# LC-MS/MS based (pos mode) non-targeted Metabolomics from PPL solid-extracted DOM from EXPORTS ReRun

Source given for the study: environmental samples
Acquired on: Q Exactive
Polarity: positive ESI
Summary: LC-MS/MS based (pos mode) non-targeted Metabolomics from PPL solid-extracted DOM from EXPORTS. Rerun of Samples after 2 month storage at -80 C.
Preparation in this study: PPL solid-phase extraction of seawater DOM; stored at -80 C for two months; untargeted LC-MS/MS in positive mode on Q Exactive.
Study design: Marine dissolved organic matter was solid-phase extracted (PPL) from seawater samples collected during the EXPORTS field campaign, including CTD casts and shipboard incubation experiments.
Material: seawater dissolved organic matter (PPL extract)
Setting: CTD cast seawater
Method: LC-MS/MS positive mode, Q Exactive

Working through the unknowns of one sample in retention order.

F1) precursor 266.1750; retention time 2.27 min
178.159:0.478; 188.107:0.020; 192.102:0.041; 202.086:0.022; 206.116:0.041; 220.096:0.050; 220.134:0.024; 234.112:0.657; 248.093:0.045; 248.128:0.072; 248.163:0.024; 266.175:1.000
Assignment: Ion formula probably C15H24NO3+. This ion alone may not settle the call.

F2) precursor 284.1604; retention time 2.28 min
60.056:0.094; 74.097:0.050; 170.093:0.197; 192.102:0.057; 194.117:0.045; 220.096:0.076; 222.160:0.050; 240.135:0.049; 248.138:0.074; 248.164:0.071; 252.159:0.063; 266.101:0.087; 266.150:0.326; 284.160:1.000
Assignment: Mass differences fit H2O to 266.150. Formula candidates: C13H22N3O4+, score 0.75. Top candidate: [M+H]+ of C13H21N3O4. If C13H22N3O4+: fragment formulas: 266.150 C13H20N3O3+, 240.135 C11H18N3O3+, 222.160 C12H20N3O+, 220.096 C12H14NO3+, 192.102 C11H14NO2+, 170.093 C7H12N3O2+, 74.097 C4H12N+.

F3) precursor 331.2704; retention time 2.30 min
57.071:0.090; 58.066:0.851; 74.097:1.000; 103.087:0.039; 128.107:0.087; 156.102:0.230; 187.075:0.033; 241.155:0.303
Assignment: Fragments with one fitting formula: 156.102 C8H14NO2+, 128.107 C7H14NO+, 74.097 C4H12N+.

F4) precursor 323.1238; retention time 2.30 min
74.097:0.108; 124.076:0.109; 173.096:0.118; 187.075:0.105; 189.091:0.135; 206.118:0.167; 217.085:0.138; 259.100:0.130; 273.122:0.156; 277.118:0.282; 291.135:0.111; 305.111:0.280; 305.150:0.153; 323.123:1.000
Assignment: Ion formula probably C15H19N2O6+. A better scan would help confirm this. (p = 0.82).
Peak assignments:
323.123 = C15H19N2O6+ precursor
277.118 = C14H17N2O4+ (CH2O2 lost)
206.118 = C12H16NO2+
189.091 = C12H13O2+
187.075 = C12H11O2+
173.096 = C12H13O+
124.076 = C7H10NO+
74.097 = C4H12N+

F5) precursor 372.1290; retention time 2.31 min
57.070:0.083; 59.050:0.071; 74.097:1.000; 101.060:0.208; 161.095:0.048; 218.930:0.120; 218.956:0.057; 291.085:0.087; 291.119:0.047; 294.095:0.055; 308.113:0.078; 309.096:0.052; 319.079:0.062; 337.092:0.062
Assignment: The ion is C16H22NO9+. A better scan would help confirm this. (p = 0.93).
Peak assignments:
337.092 = C16H17O8+ (H2O + NH3 lost)
308.113 = C15H18NO6+ (CH2O2 + H2O lost)
101.060 = C5H9O2+
74.097 = C4H12N+
59.050 = C3H7O+
57.070 = C4H9+

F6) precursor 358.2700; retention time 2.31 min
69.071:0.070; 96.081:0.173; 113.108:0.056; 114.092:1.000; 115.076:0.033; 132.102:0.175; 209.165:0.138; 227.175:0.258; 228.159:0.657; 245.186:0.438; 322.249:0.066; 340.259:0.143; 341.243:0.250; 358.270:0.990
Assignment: Likely 6-[6-(6-aminohexanoylamino)hexanoylamino]hexanoic acid, NCCCCCC(=O)NCCCCCC(=O)NCCCCCC(=O)O (C18H35N3O4, [M+H]+). (p = 0.71).
Ranked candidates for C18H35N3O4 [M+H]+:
6-[6-(6-aminohexanoylamino)hexanoylamino]hexanoic acid, NCCCCCC(=O)NCCCCCC(=O)NCCCCCC(=O)O, p=0.71
none of these, p=0.29
Peak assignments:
358.270 = C18H36N3O4+ precursor
322.249 = C18H32N3O2+ (2 H2O lost)
245.186 = C12H25N2O3+ from *NCCCCCC(=O)NCCCCCC(=O)O
228.159 = C12H22NO3+ from *CCCCCC(=O)NCCCCCC(=O)O
227.175 = C12H23N2O2+ from *C(=O)CCCCCNC(=O)CCCCCN
209.165 = C12H21N2O+
132.102 = C6H14NO2+ from *NCCCCCC(=O)O
114.092 = C6H12NO+ from *C(=O)CCCCCN
113.108 = C6H13N2+
96.081 = C6H10N+
69.071 = C5H9+

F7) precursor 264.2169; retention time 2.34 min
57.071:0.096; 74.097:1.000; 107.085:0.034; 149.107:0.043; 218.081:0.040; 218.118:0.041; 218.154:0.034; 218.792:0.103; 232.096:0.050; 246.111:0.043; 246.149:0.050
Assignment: Ion formula probably C13H30NO4+. (p = 0.72).
Peak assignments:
74.097 = C4H12N+
57.071 = C4H9+

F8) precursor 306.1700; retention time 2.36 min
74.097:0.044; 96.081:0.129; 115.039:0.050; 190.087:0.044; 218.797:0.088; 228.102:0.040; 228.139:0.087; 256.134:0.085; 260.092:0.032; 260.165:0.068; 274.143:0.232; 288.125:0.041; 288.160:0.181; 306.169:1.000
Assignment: Ion C17H24NO4+, likely [M+H]+ of C17H23NO4; structure open. (p = 0.80).
Peak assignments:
306.169 = C17H24NO4+ precursor
288.160 = C17H22NO3+ (H2O lost)
260.165 = C16H22NO2+ (CH2O2 lost)
256.134 = C16H18NO2+ (CH6O2 lost)
228.139 = C15H18NO+ (C2H6O3 lost)
228.102 = C14H14NO2+ (C3H10O2 lost)
190.087 = C11H12NO2+
115.039 = C5H7O3+
96.081 = C6H10N+
74.097 = C4H12N+

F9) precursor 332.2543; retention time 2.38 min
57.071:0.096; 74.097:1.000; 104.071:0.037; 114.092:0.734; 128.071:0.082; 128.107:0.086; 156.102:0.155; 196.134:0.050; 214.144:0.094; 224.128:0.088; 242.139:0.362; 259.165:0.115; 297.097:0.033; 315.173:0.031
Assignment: Ion formula probably C16H34N3O4+. (p = 0.61).
Peak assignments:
259.165 = C12H23N2O4+ (C4H11N lost)
214.144 = C11H20NO3+
156.102 = C8H14NO2+
128.107 = C7H14NO+
128.071 = C6H10NO2+
114.092 = C6H12NO+
74.097 = C4H12N+
57.071 = C4H9+

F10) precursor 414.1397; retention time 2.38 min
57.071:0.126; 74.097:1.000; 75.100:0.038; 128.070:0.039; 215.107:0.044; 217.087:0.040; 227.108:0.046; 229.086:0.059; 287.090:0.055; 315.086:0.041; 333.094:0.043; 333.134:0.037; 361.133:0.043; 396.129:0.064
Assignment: Formula candidates: C18H23F2N3O4P+, score 0.72. Top candidate: [M+H]+ of C18H22F2N3O4P. If C18H23F2N3O4P+: assigned ions: 396.129 C18H21F2N3O3P+, 361.133 C18H22N2O4P+, 74.097 C4H12N+, 57.071 C4H9+.

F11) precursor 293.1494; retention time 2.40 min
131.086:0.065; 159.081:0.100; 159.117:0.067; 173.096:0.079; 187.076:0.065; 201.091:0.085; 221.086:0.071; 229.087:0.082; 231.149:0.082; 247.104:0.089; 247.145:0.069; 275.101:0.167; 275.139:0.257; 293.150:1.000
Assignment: Ion C15H21N2O4+, likely [M+H]+ of C15H20N2O4; structure open. (p = 0.70).
Peak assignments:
293.150 = C15H21N2O4+ precursor
247.145 = C14H19N2O2+ (CH2O2 lost)
231.149 = C14H19N2O+ (CH2O3 lost)
229.087 = C14H13O3+ (CH8N2O lost)
201.091 = C13H13O2+ (C2H8N2O2 lost)
187.076 = C12H11O2+
173.096 = C12H13O+
159.117 = C12H15+
159.081 = C11H11O+
131.086 = C10H11+

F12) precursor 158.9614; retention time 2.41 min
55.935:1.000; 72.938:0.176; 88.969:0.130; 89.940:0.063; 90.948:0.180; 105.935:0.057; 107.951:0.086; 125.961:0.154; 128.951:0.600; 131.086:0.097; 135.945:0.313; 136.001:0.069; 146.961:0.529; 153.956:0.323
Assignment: Reads as inorganic or metal-containing ion. (p = 0.80)

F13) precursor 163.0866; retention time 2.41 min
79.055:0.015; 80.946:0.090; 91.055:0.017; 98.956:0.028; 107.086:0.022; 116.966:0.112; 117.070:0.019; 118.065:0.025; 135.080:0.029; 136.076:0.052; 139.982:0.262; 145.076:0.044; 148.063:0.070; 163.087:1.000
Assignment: Ion formula probably C9H11N2O+.

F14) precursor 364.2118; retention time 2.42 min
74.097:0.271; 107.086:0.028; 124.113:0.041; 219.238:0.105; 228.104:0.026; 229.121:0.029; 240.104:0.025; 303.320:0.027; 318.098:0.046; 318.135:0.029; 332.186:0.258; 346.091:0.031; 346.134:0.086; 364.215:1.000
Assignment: Ion formula probably C20H30NO5+. (p = 0.75).
Peak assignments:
364.215 = C20H30NO5+ precursor
332.186 = C19H26NO4+ (CH4O lost)
124.113 = C8H14N+
107.086 = C8H11+
74.097 = C4H12N+

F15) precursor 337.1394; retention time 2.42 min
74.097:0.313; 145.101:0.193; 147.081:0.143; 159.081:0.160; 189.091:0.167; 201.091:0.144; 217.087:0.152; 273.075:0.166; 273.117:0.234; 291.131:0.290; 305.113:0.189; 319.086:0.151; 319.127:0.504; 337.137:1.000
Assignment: Mass differences fit CH4O to 305.113. Fragments with one fitting formula: 159.081 C11H11O+, 145.101 C11H13+.

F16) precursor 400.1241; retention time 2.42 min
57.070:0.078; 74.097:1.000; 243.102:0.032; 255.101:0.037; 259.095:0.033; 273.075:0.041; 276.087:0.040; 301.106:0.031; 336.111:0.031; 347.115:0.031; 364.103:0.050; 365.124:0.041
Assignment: Fragments with one fitting formula: 74.097 C4H12N+, 57.070 C4H9+.

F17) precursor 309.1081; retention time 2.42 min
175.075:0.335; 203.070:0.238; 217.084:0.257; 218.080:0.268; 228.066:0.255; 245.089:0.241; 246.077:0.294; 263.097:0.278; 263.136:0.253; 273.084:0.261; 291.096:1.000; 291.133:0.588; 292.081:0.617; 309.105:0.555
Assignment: Ion formula probably C14H17N2O6+.

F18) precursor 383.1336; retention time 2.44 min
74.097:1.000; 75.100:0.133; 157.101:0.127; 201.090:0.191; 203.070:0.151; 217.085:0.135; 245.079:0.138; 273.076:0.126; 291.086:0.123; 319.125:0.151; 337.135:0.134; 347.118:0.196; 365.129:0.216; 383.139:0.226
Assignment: The ion is C18H23O9+. A better scan would help confirm this.

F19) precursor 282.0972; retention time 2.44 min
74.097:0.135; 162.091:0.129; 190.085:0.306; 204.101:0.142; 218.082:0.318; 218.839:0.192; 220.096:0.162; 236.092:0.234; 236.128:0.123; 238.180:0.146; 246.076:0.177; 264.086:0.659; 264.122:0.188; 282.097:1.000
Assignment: Ion formula probably C13H16NO6+. The call may need more than this one scan.

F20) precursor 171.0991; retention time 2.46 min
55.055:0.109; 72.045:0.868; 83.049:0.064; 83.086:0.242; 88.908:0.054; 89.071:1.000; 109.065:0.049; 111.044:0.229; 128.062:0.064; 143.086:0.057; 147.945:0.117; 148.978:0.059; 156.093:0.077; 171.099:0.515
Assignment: Fragments with one fitting formula: 111.044 C6H7O2+.

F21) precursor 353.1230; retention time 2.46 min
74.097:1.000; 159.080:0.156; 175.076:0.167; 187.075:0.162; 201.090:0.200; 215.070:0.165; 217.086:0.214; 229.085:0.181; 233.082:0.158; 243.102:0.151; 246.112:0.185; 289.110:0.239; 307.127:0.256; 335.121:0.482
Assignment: Fragments with one fitting formula: 74.097 C4H12N+.

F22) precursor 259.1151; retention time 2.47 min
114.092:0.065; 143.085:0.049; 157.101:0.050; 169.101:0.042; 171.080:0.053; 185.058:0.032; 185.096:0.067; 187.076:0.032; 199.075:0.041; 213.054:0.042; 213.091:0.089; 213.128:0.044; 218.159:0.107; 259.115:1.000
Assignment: The ion is C10H20NaO6+. This ion alone may not settle the call.

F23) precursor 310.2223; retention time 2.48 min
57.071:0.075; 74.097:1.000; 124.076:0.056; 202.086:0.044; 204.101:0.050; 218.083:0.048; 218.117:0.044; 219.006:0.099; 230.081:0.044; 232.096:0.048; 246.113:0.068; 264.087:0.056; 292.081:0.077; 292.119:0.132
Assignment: Ion formula probably C14H32NO6+. (p = 0.53).
Peak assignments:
124.076 = C7H10NO+
74.097 = C4H12N+
57.071 = C4H9+

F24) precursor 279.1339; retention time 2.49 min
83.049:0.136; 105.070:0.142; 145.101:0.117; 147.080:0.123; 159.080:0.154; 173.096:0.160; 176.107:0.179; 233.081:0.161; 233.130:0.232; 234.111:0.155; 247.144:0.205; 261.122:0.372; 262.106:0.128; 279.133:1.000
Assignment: Ion formula probably C14H19N2O4+. A better scan would help confirm this. (p = 0.79).
Peak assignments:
279.133 = C14H19N2O4+ precursor
233.081 = C13H13O4+ (CH6N2 lost)
176.107 = C11H14NO+
173.096 = C12H13O+
159.080 = C11H11O+
147.080 = C10H11O+
145.101 = C11H13+
105.070 = C8H9+
83.049 = C5H7O+

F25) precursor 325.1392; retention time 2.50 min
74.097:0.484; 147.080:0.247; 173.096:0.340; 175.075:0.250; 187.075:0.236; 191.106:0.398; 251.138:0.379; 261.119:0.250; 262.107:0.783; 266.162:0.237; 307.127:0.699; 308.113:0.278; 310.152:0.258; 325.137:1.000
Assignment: Mass differences fit NH3 to 308.113, C2H2O3 to 251.138. Fragments with one fitting formula: 173.096 C12H13O+, 74.097 C4H12N+.

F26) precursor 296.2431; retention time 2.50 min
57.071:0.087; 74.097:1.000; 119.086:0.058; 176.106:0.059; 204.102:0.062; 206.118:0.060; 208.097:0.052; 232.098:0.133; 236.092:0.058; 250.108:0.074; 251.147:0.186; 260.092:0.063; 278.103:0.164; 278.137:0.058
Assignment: Fragments with one fitting formula: 74.097 C4H12N+.

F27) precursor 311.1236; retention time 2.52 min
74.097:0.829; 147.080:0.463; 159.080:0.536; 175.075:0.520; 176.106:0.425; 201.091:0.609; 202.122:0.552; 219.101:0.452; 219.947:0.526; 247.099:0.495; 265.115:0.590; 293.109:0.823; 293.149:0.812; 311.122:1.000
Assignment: Ion formula probably C14H19N2O6+. The call may need more than this one scan. (p = 0.69).
Peak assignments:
311.122 = C14H19N2O6+ precursor
219.101 = C13H15O3+ (CH4N2O3 lost)
201.091 = C13H13O2+
175.075 = C11H11O2+
159.080 = C11H11O+
147.080 = C10H11O+
74.097 = C4H12N+

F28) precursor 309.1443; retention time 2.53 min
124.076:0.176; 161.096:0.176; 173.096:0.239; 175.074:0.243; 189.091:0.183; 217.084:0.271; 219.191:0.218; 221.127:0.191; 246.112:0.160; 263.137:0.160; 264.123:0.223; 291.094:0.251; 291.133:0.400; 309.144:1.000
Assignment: The ion is C15H21N2O5+. A better scan would help confirm this. (p = 0.97).
Peak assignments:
309.144 = C15H21N2O5+ precursor
264.123 = C14H18NO4+ (CH3NO lost)
246.112 = C14H16NO3+ (CH5NO2 lost)
173.096 = C12H13O+
161.096 = C11H13O+
124.076 = C7H10NO+

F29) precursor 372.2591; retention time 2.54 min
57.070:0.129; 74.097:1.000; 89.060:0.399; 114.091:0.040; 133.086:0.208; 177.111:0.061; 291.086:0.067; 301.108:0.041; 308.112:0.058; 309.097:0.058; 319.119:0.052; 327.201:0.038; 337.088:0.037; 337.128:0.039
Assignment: Ion formula probably C16H38NO8+. (p = 0.64).
Peak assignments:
133.086 = C6H13O3+
89.060 = C4H9O2+
57.070 = C4H9+
